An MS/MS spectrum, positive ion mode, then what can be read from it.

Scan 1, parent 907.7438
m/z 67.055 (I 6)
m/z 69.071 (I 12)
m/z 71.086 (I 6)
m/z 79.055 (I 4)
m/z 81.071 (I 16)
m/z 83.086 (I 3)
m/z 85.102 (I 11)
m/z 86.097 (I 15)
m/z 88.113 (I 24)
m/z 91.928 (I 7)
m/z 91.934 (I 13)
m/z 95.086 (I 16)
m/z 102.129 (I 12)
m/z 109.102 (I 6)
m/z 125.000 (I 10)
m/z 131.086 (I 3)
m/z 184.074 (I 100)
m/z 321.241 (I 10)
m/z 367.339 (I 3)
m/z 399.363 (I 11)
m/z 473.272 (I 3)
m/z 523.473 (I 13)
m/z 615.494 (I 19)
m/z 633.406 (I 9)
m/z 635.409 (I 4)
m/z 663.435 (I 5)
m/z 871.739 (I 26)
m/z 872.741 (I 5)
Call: Fragments with one fitting formula: 102.129 C6H16N+, 95.086 C7H11+, 88.113 C5H14N+, 86.097 C5H12N+, 81.071 C6H9+. Elutes at 15.3 min.

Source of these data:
Species: Homo sapiens
Mass spectrometer: Q-Exactive
Study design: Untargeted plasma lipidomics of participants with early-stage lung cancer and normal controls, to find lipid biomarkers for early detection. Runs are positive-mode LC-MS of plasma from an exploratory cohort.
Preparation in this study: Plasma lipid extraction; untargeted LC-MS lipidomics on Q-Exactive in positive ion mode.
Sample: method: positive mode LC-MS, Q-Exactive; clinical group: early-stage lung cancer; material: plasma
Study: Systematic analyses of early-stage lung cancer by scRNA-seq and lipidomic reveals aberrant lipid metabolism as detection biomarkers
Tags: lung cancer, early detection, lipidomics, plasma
